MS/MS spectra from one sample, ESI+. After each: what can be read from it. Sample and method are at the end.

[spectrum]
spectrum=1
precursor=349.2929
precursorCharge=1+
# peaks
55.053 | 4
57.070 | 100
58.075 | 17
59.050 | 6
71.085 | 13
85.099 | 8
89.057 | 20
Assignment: Tentatively 2-[2-[2-(2-undecoxyethoxy)ethoxy]ethoxy]ethanol, CCCCCCCCCCCOCCOCCOCCOCCO or a related isomer (C19H40O5, [M+H]+). Likely class: Organooxygen compounds. Retention time: 152 s.
Peak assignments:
  71.085 = C5H11+
  59.050 = C3H7O+
  57.070 = C4H9+
  55.053 = C4H7+
Candidates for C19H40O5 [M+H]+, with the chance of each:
  0.56 2-[2-[2-(2-undecoxyethoxy)ethoxy]ethoxy]ethanol, CCCCCCCCCCCOCCOCCOCCOCCO
  0.04 2-[2-[2-[2-(3-methyldecoxy)ethoxy]ethoxy]ethoxy]ethanol, CCCCCCCC(C)CCOCCOCCOCCOCCO
  0.04 2-[2-[2-[2-(4-methyldecoxy)ethoxy]ethoxy]ethoxy]ethanol, CCCCCCC(C)CCCOCCOCCOCCOCCO
  0.03 1-dodecoxy-3-[2-(2-hydroxyethoxy)ethoxy]propan-2-ol, CCCCCCCCCCCCOCC(O)COCCOCCO
  0.33 none of these

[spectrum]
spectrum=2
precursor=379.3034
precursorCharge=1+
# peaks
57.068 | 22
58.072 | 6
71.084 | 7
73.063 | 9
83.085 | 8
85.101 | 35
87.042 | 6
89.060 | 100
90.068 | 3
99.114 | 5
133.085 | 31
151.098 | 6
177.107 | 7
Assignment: Tentatively 2-[2-[2-[2-(2-decoxyethoxy)ethoxy]ethoxy]ethoxy]ethanol, CCCCCCCCCCOCCOCCOCCOCCOCCO or a related isomer (C20H42O6, [M+H]+). Likely class: Organooxygen compounds. Retention time: 144 s.
Peak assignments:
  133.085 = C6H13O3+
  89.060 = C4H9O2+
  87.042 = C4H7O2+
  85.101 = C6H13+
  83.085 = C6H11+
  71.084 = C5H11+
Candidates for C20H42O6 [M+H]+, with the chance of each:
  0.62 2-[2-[2-[2-(2-decoxyethoxy)ethoxy]ethoxy]ethoxy]ethanol, CCCCCCCCCCOCCOCCOCCOCCOCCO
  0.03 CCCCCCC(C)CCOCCOCCOCCOCCOCCO
  0.35 none of these

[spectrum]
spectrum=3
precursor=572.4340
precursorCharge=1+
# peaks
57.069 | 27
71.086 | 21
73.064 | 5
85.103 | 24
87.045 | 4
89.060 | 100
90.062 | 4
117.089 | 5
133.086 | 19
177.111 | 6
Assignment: Tentatively CCCCCCCCCCOCCOCCOCCOCCOCCOCCOCCOCCOCCO or a related isomer (C28H58O10, [M+NH4]+). Likely class: Organooxygen compounds. Retention time: 141 s.
Peak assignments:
  177.111 = C8H17O4+
  133.086 = C6H13O3+
  117.089 = C6H13O2+
  89.060 = C4H9O2+
  73.064 = C4H9O+
  71.086 = C5H11+
  57.069 = C4H9+
Candidates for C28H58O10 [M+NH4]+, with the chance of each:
  0.52 CCCCCCCCCCOCCOCCOCCOCCOCCOCCOCCOCCOCCO
  0.04 CC(C)CCCCCCCOCCOCCOCCOCCOCCOCCOCCOCCOCCO
  0.44 none of these

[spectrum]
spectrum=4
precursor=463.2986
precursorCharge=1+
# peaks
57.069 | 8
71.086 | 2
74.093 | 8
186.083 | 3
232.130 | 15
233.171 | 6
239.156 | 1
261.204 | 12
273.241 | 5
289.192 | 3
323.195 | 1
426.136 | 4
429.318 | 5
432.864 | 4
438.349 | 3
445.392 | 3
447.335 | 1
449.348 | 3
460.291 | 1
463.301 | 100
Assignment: C25H44NaO6+; most likely C25H44O6 as [M+Na]+. No structure assigned. This scan alone may not settle the call. Retention time: 155 s.
Peak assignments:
  463.301 = C25H44NaO6+ (precursor)
  273.241 = C16H33O3+ (loss of C9H11NaO3)
  261.204 = C14H29O4+
  71.086 = C5H11+
  57.069 = C4H9+
Candidates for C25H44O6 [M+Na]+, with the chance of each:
  0.17 CCCCCCC(C)(C)c1ccc(OCCOCCOCCOCCOCCO)cc1
  0.83 none of these

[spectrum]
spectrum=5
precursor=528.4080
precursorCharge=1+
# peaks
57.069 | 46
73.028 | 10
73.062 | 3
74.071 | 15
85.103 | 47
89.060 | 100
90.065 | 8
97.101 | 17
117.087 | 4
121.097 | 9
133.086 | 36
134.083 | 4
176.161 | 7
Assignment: Tentatively CCCCCCCCCCOCCOCCOCCOCCOCCOCCOCCOCCO or a related isomer (C26H54O9, [M+NH4]+). Likely class: Organooxygen compounds. Retention time: 142 s.
Peak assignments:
  133.086 = C6H13O3+
  97.101 = C7H13+
  89.060 = C4H9O2+
  73.028 = C3H5O2+
  57.069 = C4H9+
Candidates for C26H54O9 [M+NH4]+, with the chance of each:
  0.67 CCCCCCCCCCOCCOCCOCCOCCOCCOCCOCCOCCO
  0.33 none of these

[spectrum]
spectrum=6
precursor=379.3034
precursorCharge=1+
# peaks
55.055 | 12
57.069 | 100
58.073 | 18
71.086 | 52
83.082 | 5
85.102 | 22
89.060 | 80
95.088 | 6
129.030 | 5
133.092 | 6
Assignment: Tentatively 2-[2-[2-[2-(2-decoxyethoxy)ethoxy]ethoxy]ethoxy]ethanol, CCCCCCCCCCOCCOCCOCCOCCOCCO or a related isomer (C20H42O6, [M+H]+). Likely class: Organooxygen compounds. Retention time: 144 s.
Peak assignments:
  89.060 = C4H9O2+
  85.102 = C6H13+
  71.086 = C5H11+
  57.069 = C4H9+
  55.055 = C4H7+
Candidates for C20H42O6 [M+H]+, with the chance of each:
  0.67 2-[2-[2-[2-(2-decoxyethoxy)ethoxy]ethoxy]ethoxy]ethanol, CCCCCCCCCCOCCOCCOCCOCCOCCO
  0.07 CCCCCCC(C)CCOCCOCCOCCOCCOCCO
  0.26 none of these

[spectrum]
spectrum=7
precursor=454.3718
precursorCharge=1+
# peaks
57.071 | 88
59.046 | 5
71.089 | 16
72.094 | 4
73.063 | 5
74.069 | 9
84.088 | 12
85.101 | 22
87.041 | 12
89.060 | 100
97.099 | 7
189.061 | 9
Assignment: Tentatively CCCCCCCCCCCOCCOCCOCCOCCOCCOCCO or a related isomer (C23H48O7, [M+NH4]+). Retention time: 151 s.
Peak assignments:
  89.060 = C4H9O2+
  85.101 = C6H13+
  73.063 = C4H9O+
  57.071 = C4H9+
Candidates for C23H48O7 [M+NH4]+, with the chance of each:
  0.52 CCCCCCCCCCCOCCOCCOCCOCCOCCOCCO
  0.48 none of these

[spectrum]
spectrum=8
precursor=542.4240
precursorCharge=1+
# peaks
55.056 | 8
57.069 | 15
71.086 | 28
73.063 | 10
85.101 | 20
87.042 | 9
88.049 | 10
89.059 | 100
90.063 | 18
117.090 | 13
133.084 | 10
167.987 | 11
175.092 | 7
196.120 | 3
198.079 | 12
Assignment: Tentatively CCCCCCCCCCCOCCOCCOCCOCCOCCOCCOCCOCCO or a related isomer (C27H56O9, [M+NH4]+). Likely class: Organooxygen compounds. Retention time: 150 s.
Peak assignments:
  133.084 = C6H13O3+
  117.090 = C6H13O2+
  89.059 = C4H9O2+
  85.101 = C6H13+
  73.063 = C4H9O+
  71.086 = C5H11+
  57.069 = C4H9+
Candidates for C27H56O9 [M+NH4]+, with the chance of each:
  0.56 CCCCCCCCCCCOCCOCCOCCOCCOCCOCCOCCOCCO
  0.44 none of these

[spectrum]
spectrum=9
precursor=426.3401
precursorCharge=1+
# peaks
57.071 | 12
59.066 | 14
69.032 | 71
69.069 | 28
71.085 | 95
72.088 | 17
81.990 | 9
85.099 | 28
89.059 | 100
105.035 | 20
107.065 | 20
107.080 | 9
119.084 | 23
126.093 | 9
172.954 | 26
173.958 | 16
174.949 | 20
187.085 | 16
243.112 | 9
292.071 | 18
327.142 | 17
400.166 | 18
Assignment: [M+NH4]+ of C21H44O7; best candidate, uncertain: CCCCCCCCCOCCOCCOCCOCCOCCOCCO. Retention time: 136 s.
Peak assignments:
  119.084 = C9H11+
  89.059 = C4H9O2+
  71.085 = C5H11+
  69.069 = C5H9+
  69.032 = C4H5O+
Candidates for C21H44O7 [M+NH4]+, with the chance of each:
  0.60 CCCCCCCCCOCCOCCOCCOCCOCCOCCO
  0.40 none of these

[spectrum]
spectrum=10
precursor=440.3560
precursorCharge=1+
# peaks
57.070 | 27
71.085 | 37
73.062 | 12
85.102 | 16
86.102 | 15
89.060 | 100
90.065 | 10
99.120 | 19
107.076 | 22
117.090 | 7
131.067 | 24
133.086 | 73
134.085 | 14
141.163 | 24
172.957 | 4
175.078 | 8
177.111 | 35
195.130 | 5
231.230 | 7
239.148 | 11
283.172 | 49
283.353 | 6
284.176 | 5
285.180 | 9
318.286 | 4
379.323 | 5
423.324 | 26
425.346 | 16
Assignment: Tentatively CCCCCCCCCCOCCOCCOCCOCCOCCOCCO or a related isomer (C22H46O7, [M+NH4]+). Likely class: Organooxygen compounds. Retention time: 144 s.
Peak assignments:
  283.172 = C12H27O7+ (loss of C10H23N)
  239.148 = C10H23O6+
  231.230 = C14H31O2+
  177.111 = C8H17O4+
  141.163 = C10H21+
  133.086 = C6H13O3+
  117.090 = C6H13O2+
  89.060 = C4H9O2+
  85.102 = C6H13+
  71.085 = C5H11+
  57.070 = C4H9+
Candidates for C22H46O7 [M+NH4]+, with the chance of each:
  0.60 CCCCCCCCCCOCCOCCOCCOCCOCCOCCO
  0.06 CC(C)CCCCCCCOCCOCCOCCOCCOCCOCCO
  0.34 none of these

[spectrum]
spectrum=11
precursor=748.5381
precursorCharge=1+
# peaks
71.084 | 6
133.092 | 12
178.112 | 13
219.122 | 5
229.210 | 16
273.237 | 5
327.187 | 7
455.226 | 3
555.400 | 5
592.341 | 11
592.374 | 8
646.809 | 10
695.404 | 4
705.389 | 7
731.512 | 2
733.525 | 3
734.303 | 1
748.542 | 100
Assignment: Tentative composition C36H78NO14+. This scan alone may not settle the call. Retention time: 140 s.

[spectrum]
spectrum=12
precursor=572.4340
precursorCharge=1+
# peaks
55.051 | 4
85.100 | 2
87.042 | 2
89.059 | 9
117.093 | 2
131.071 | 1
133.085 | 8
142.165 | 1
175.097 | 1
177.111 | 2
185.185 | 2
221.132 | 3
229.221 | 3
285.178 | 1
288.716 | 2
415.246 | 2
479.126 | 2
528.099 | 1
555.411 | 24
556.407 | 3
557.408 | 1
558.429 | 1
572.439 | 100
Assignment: C28H62NO10+; most likely C28H58O10 as [M+NH4]+. No structure assigned. Retention time: 141 s.
Peak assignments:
  572.439 = C28H62NO10+ (precursor)
  556.407 = C27H58NO10+ (loss of CH4)
  555.411 = C28H59O10+ (loss of NH3)
  221.132 = C17H17+
  177.111 = C8H17O4+
  175.097 = C8H15O4+
  133.085 = C6H13O3+
  131.071 = C6H11O3+
  89.059 = C4H9O2+
  87.042 = C4H7O2+
  85.100 = C6H13+
Candidates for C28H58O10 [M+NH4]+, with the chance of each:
  0.30 CCCCCCCCCCOCCOCCOCCOCCOCCOCCOCCOCCOCCO
  0.22 OCCOCCOCCOCCOCCCCCCCCCCCCOCCOCCOCCOCCO
  0.04 CC(C)CCCCCCCOCCOCCOCCOCCOCCOCCOCCOCCOCCO
  0.44 none of these

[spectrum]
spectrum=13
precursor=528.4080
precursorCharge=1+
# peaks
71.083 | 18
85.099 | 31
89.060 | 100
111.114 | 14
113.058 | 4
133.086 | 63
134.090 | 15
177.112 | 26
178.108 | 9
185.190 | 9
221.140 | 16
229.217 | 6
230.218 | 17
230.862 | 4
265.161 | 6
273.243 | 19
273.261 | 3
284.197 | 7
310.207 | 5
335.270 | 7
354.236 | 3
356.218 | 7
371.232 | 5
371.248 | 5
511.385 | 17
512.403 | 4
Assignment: Tentatively CCCCCCCCCCOCCOCCOCCOCCOCCOCCOCCOCCO or a related isomer (C26H54O9, [M+NH4]+). Likely class: Organooxygen compounds. Retention time: 142 s.
Peak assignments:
  511.385 = C26H55O9+ (loss of NH3)
  273.243 = C16H33O3+
  229.217 = C14H29O2+
  185.190 = C12H25O+
  178.108 = C7H16NO4+
  177.112 = C8H17O4+
  133.086 = C6H13O3+
  89.060 = C4H9O2+
Candidates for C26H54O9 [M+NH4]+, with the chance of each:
  0.67 CCCCCCCCCCOCCOCCOCCOCCOCCOCCOCCOCCO
  0.33 none of these

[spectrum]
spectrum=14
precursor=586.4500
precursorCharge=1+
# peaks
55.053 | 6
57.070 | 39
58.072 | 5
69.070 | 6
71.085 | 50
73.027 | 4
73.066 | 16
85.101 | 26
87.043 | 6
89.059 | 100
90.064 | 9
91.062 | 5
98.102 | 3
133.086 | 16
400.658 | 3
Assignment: Tentatively CCCCCCCCCCCOCCOCCOCCOCCOCCOCCOCCOCCOCCO or a related isomer (C29H60O10, [M+NH4]+). Retention time: 148 s.
Peak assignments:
  133.086 = C6H13O3+
  89.059 = C4H9O2+
  87.043 = C4H7O2+
  85.101 = C6H13+
  73.066 = C4H9O+
  73.027 = C3H5O2+
  71.085 = C5H11+
  69.070 = C5H9+
  57.070 = C4H9+
  55.053 = C4H7+
Candidates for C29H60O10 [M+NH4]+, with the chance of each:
  0.51 CCCCCCCCCCCOCCOCCOCCOCCOCCOCCOCCOCCOCCO
  0.49 none of these

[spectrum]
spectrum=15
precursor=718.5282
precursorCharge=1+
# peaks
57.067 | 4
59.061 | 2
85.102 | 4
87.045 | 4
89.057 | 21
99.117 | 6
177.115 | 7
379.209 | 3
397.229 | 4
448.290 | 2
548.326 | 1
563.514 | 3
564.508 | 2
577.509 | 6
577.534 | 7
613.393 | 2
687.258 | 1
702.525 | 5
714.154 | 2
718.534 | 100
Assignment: Tentative composition C35H76NO13+. This scan alone may not settle the call. Retention time: 147 s.

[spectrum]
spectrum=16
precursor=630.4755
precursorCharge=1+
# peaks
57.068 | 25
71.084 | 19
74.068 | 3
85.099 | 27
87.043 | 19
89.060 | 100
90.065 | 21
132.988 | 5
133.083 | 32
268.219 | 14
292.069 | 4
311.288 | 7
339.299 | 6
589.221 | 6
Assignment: C31H68NO11+; most likely C31H64O11 as [M+NH4]+. No structure assigned. This scan alone may not settle the call. Retention time: 148 s.
Peak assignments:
  89.060 = C4H9O2+
  87.043 = C4H7O2+
  71.084 = C5H11+
  57.068 = C4H9+
Candidates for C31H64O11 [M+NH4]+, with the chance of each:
  0.35 CCCCCCCCCCCOCCOCCOCCOCCOCCOCCOCCOCCOCCOCCO
  0.03 CCCCCC(CCCCC)OCCOCCOCCOCCOCCOCCOCCOCCOCCOCCO
  0.62 none of these

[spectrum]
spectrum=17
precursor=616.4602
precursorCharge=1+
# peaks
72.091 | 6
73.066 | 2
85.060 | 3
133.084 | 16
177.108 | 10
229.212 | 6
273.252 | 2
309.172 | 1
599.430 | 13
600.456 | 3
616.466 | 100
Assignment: C30H66NO11+; most likely C30H62O11 as [M+NH4]+. No structure assigned. This scan alone may not settle the call. Retention time: 141 s.
Peak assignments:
  616.466 = C30H66NO11+ (precursor)
  599.430 = C30H63O11+ (loss of NH3)
  133.084 = C6H13O3+
  73.066 = C4H9O+
Candidates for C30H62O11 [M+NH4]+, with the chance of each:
  0.39 CCCCCCCCCCOCCOCCOCCOCCOCCOCCOCCOCCOCCOCCO
  0.04 CCCCCCCCCCC(O)COCCOCCOCCOCCOCCOCCOCCOCCOCCO
  0.03 CCCCCCCCCCCCOOCCOCCOCCOCCOCCOCCOCCOCCOCCO
  0.54 none of these

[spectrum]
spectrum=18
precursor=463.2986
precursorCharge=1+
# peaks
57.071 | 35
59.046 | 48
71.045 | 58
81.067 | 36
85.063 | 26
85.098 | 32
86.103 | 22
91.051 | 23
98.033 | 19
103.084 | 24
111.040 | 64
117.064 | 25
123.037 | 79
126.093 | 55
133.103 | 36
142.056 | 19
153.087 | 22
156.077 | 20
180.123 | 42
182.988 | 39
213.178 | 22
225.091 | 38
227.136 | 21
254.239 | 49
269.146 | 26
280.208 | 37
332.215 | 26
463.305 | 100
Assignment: Tentative composition C25H44NaO6+. This scan alone may not settle the call. Retention time: 156 s.

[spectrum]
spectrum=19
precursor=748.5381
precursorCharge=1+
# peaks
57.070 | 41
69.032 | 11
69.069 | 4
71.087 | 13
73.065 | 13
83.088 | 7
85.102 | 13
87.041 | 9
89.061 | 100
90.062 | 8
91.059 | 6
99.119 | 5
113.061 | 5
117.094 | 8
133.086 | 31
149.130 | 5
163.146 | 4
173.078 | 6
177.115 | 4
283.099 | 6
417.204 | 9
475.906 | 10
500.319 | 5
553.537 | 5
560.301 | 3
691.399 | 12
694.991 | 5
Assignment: Tentative composition C36H78NO14+. This scan alone may not settle the call. Retention time: 140 s.
Peak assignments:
  133.086 = C6H13O3+
  85.102 = C6H13+
  73.065 = C4H9O+
  71.087 = C5H11+
  69.032 = C4H5O+
  57.070 = C4H9+
Candidates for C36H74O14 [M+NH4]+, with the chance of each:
  0.27 CCCCCCCCCCOCCOCCOCCOCCOCCOCCOCCOCCOCCOCCOCCOCCOCCO
  0.73 none of these

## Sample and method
Source: Antarctic bacteria
Instrument: Agilent QTOF
Project: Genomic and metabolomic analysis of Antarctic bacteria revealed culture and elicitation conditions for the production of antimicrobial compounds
Tags: Metabolome, Antarctic, Bacteria
